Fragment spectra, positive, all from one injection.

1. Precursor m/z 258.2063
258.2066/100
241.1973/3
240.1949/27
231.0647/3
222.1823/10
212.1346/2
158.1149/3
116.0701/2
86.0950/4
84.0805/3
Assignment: C14H28NO3+; most likely C14H27NO3 as [M+H]+. No structure assigned. Estimated probability 0.72. Elutes at 139 s.
Assigned peaks: 84.0805: C5H10N+; 86.0950: C5H12N+; 116.0701: C5H10NO2+; 240.1949: C14H26NO2+; 258.2066: C14H28NO3+ precursor

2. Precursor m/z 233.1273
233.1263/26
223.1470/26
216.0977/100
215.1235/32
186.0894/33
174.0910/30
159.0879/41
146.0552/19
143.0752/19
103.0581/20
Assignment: Ion formula probably C13H17N2O2+. Much of the strong signal is not assigned to this ion. Elutes at 155 s.

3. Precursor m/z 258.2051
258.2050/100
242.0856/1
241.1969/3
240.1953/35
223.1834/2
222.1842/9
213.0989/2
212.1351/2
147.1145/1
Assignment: C14H28NO3+; most likely C14H27NO3 as [M+H]+. No structure assigned. A better scan would help confirm this. Estimated probability 0.74. Elutes at 138 s.
Assigned peaks: 222.1842: C14H24NO+; 240.1953: C14H26NO2+; 258.2050: C14H28NO3+ precursor

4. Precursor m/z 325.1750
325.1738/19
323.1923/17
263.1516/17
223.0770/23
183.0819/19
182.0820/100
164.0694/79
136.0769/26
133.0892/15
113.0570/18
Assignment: Ion formula probably C16H25N2O5+. The call may need more than this one scan. Elutes at 167 s.

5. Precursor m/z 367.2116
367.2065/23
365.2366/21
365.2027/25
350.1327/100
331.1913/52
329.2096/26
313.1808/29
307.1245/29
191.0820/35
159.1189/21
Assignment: No confident formula. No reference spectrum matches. Elutes at 164 s.

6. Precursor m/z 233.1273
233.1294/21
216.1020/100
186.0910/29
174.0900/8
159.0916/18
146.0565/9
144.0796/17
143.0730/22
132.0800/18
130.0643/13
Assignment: Likely Tryptophan ethyl ester, CCOC(=O)C(N)Cc1c[nH]c2ccccc12 (C13H16N2O2, [M+H]+). Estimated probability 0.80. Elutes at 153 s.
Chance of each structure for C13H16N2O2 [M+H]+: Tryptophan ethyl ester, CCOC(=O)C(N)Cc1c[nH]c2ccccc12 0.80; not listed 0.20
Assigned peaks: 130.0643: C9H8N+ indolylmethyl (quinolinium); 132.0800: C9H10N+ from *Cc1c[nH]c2ccccc12; 143.0730: C10H9N+•; 144.0796: C10H10N+; 159.0916: C10H11N2+ tryptophan immonium; 174.0900: C11H12NO+; 186.0910: C12H12NO+

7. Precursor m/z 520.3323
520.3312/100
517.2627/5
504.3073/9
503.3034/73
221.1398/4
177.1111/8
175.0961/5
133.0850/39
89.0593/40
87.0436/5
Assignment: Likely undecaethylene glycol, OCCOCCOCCOCCOCCOCCOCCOCCOCCOCCOCCO (C22H46O12, [M+NH4]+). Class: Organooxygen compounds. Estimated probability 0.82. Elutes at 151 s.
Chance of each structure for C22H46O12 [M+NH4]+: undecaethylene glycol, OCCOCCOCCOCCOCCOCCOCCOCCOCCOCCOCCO 0.82; not listed 0.18
Assigned peaks: 87.0436: C4H7O2+; 89.0593: C4H9O2+ from *CCOCCO; 133.0850: C6H13O3+ from *CCOCCOCCO; 175.0961: C8H15O4+; 177.1111: C8H17O4+ from *CCOCCOCCOCCO; 503.3034: C22H47O12+; 520.3312: C22H50NO12+ precursor

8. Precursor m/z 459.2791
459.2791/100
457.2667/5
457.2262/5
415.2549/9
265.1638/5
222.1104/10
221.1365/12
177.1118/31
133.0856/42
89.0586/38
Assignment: Likely decaethylene glycol, OCCOCCOCCOCCOCCOCCOCCOCCOCCOCCO (C20H42O11, [M+H]+). A better scan would help confirm this. Estimated probability 0.77. Elutes at 145 s.
Chance of each structure for C20H42O11 [M+H]+: decaethylene glycol, OCCOCCOCCOCCOCCOCCOCCOCCOCCOCCO 0.77; CCOC(O)COCCOCCOCCOCCOCCOCCOCCOCCO 0.04; not listed 0.19
Assigned peaks: 89.0586: C4H9O2+ from *CCOCCO; 133.0856: C6H13O3+ from *CCOCCOCCO; 177.1118: C8H17O4+ from *CCOCCOCCOCCO; 221.1365: C10H21O5+ from *CCOCCOCCOCCOCCO; 265.1638: C12H25O6+ from *CCOCCOCCOCCOCCOCCO; 459.2791: C20H43O11+ precursor

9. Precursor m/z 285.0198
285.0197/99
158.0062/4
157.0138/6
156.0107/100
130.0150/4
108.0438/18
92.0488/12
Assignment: [M+H]+ of C10H9ClN4O2S; best candidate, uncertain: Sulfachloropyridazine, Nc1ccc(S(=O)(=O)Nc2ccc(Cl)nn2)cc1. Class: Benzene and substituted derivatives. Estimated probability 0.65. Elutes at 152 s.
Chance of each structure for C10H9ClN4O2S [M+H]+: Sulfachloropyridazine, Nc1ccc(S(=O)(=O)Nc2ccc(Cl)nn2)cc1 0.65; Sulfaclozine, Nc1ccc(S(=O)(=O)Nc2cncc(Cl)n2)cc1 0.04; not listed 0.31
Assigned peaks: 92.0488: C6H6N+; 108.0438: C6H6NO+; 130.0150: C4H5ClN3+; 156.0107: C6H6NO2S+; 285.0197: C10H10ClN4O2S+ precursor

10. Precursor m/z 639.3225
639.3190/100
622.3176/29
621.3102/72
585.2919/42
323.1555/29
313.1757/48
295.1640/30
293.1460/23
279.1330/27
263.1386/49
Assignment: Mass differences fit H2O to 621.3102. Candidate ion formulas, none certain: C33H48N2NaO9+, score 0.41. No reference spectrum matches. Elutes at 160 s.

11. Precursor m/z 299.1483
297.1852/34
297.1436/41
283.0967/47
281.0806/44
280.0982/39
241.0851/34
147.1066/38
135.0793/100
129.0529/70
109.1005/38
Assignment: Ion formula probably C15H23O6+. A better scan would help confirm this. Much of the strong signal is not assigned to this ion. Elutes at 167 s.

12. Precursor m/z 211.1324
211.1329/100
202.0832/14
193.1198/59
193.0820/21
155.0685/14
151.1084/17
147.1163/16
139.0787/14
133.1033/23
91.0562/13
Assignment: Composition C12H19O3+; not identified further. Elutes at 147 s.

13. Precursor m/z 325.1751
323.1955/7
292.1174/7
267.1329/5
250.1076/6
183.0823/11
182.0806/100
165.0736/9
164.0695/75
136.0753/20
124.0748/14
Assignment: Ion formula probably C16H25N2O5+. The call may need more than this one scan. Estimated probability 0.71. Elutes at 149 s.
Assigned peaks: 124.0748: C7H10NO+; 136.0753: C8H10NO+; 164.0695: C9H10NO2+; 182.0806: C9H12NO3+; 267.1329: C13H19N2O4+

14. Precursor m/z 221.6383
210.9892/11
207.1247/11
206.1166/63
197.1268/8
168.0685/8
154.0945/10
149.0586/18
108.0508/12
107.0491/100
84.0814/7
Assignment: No confident formula. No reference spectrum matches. Elutes at 145 s.

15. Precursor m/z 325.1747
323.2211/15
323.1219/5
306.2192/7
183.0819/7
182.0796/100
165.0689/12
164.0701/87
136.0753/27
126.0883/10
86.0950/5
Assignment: Ion formula probably C16H25N2O5+. The call may need more than this one scan. Estimated probability 0.72. Elutes at 165 s.
Assigned peaks: 86.0950: C5H12N+; 136.0753: C8H10NO+; 164.0701: C9H10NO2+; 165.0689: C13H9+; 182.0796: C9H12NO3+

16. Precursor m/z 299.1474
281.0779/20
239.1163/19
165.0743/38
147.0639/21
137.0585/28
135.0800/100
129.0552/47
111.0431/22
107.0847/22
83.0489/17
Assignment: Ion formula probably C15H23O6+. Estimated probability 0.59. Elutes at 164 s.
Assigned peaks: 83.0489: C5H7O+; 107.0847: C8H11+; 111.0431: C6H7O2+; 135.0800: C9H11O+; 137.0585: C8H9O2+; 147.0639: C6H11O4+; 165.0743: C6H13O5+

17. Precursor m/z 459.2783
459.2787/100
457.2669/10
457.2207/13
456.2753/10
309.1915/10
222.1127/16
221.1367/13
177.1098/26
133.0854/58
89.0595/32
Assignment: Fragments with one fitting formula: 133.0854 C6H13O3+, 89.0595 C4H9O2+. No confident formula. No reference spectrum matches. Elutes at 146 s.

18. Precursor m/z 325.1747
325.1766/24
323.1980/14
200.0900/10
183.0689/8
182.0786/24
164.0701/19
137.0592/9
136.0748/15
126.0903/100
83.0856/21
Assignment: Ion formula probably C16H25N2O5+. The call may need more than this one scan. Estimated probability 0.70. Elutes at 155 s.
Assigned peaks: 83.0856: C6H11+; 126.0903: C7H12NO+; 136.0748: C8H10NO+; 137.0592: C8H9O2+; 164.0701: C9H10NO2+; 200.0900: C9H14NO4+; 325.1766: C16H25N2O5+ precursor

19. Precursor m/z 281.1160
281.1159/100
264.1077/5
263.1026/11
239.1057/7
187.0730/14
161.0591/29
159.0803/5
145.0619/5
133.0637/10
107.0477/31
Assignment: Ion formula probably C18H17O3+. A better scan would help confirm this. Estimated probability 0.90. Elutes at 172 s.
Assigned peaks: 107.0477: C7H7O+; 133.0637: C9H9O+; 159.0803: C11H11O+; 161.0591: C10H9O2+; 239.1057: C16H15O2+; 281.1159: C18H17O3+ precursor

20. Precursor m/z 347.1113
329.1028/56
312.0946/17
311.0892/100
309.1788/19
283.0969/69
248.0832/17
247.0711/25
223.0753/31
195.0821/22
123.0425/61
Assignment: Mass differences fit 2 H2O to 311.0892. No confident formula. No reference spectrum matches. Elutes at 169 s.

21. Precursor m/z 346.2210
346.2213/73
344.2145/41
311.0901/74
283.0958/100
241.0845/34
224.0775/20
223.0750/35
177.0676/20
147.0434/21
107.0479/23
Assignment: Ion formula probably C17H32NO6+. The call may need more than this one scan. Much of the strong signal is not assigned to this ion. Elutes at 166 s.

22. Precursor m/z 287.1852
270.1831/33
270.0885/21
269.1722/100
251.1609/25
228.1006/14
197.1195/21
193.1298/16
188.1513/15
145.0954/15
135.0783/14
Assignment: No confident formula. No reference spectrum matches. Elutes at 144 s.

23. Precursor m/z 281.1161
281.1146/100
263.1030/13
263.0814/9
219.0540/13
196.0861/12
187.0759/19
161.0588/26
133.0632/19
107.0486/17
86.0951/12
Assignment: Fragments with one fitting formula: 107.0486 C7H7O+. No confident formula. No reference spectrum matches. Elutes at 173 s.

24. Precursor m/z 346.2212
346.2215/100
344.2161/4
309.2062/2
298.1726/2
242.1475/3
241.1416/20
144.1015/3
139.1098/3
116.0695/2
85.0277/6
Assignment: Fragments with one fitting formula: 144.1015 C7H14NO2+, 116.0695 C5H10NO2+, 85.0277 C4H5O2+. Candidate ion formulas, none certain: C17H32NO6+, score 0.26. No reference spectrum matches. Elutes at 160 s.

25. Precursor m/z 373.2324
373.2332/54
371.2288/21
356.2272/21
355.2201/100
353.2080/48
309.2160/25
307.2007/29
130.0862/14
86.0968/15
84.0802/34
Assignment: Mass differences fit H2O to 355.2201, CH2O2 + H2O to 309.2160. Fragments with one fitting formula: 130.0862 C6H12NO2+, 84.0802 C5H10N+. No confident formula. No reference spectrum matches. Elutes at 149 s.

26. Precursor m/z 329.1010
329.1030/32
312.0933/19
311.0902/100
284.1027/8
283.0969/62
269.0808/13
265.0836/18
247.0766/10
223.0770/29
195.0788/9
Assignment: Ion formula probably C18H17O6+. Another ion of the same compound would help confirm this. Elutes at 166 s.

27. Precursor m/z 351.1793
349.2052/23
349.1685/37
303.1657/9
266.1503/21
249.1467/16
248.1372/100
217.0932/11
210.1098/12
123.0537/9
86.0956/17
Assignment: Fragments with one fitting formula: 86.0956 C5H12N+. No confident formula. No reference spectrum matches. Elutes at 149 s.

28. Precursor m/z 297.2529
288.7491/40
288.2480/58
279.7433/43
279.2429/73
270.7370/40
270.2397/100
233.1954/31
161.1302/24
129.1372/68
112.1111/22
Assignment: Ion formula probably C17H33N2O2+. Much of the strong signal is not assigned to this ion. Elutes at 160 s.

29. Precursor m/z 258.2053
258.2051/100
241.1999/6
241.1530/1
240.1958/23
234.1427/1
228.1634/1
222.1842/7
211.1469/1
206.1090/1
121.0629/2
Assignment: Ion formula probably C14H28NO3+. A better scan would help confirm this. Elutes at 140 s.

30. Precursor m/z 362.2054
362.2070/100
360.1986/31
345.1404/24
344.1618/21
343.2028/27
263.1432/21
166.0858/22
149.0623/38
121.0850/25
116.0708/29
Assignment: Ion formula probably C19H28N3O4+. A better scan would help confirm this. Elutes at 142 s.

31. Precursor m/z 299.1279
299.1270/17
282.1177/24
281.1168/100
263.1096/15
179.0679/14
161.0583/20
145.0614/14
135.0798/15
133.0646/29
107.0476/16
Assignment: Composition C18H19O4+; not identified further. A better scan would help confirm this. Estimated probability 0.98. Elutes at 172 s.
Chance of each structure for C18H18O4 [M+H]+: Enterolactone, O=C1OCC(Cc2cccc(O)c2)C1Cc1cccc(O)c1 0.32; not listed 0.68
Assigned peaks: 133.0646: C9H9O+; 135.0798: C9H11O+; 161.0583: C10H9O2+; 281.1168: C18H17O3+; 299.1270: C18H19O4+ precursor

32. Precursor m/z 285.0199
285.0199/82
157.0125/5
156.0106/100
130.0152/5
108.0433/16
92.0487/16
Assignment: [M+H]+ of C10H9ClN4O2S; best candidate, uncertain: Sulfachloropyridazine, Nc1ccc(S(=O)(=O)Nc2ccc(Cl)nn2)cc1. Class: Benzene and substituted derivatives. Estimated probability 0.65. Elutes at 149 s.
Chance of each structure for C10H9ClN4O2S [M+H]+: Sulfachloropyridazine, Nc1ccc(S(=O)(=O)Nc2ccc(Cl)nn2)cc1 0.65; Sulfaclozine, Nc1ccc(S(=O)(=O)Nc2cncc(Cl)n2)cc1 0.04; not listed 0.31
Assigned peaks: 92.0487: C6H6N+; 108.0433: C6H6NO+; 130.0152: C4H5ClN3+; 156.0106: C6H6NO2S+; 285.0199: C10H10ClN4O2S+ precursor

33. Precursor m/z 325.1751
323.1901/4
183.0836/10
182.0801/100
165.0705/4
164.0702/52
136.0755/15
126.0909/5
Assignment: Ion formula probably C16H25N2O5+. The call may need more than this one scan. Estimated probability 0.67. Elutes at 164 s.
Assigned peaks: 126.0909: C7H12NO+; 136.0755: C8H10NO+; 164.0702: C9H10NO2+; 182.0801: C9H12NO3+

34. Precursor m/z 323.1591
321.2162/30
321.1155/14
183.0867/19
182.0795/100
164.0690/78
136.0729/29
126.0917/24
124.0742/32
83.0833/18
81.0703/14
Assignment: C16H23N2O5+; most likely C16H22N2O5 as [M+H]+. No structure assigned. Estimated probability 0.77. Elutes at 152 s.
Assigned peaks: 81.0703: C6H9+; 124.0742: C7H10NO+; 126.0917: C7H12NO+; 164.0690: C9H10NO2+; 182.0795: C9H12NO3+

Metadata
Organism: Mus musculus
MS platform: maXis
Material: feces
Treatment: saline, Streptococcus
Project: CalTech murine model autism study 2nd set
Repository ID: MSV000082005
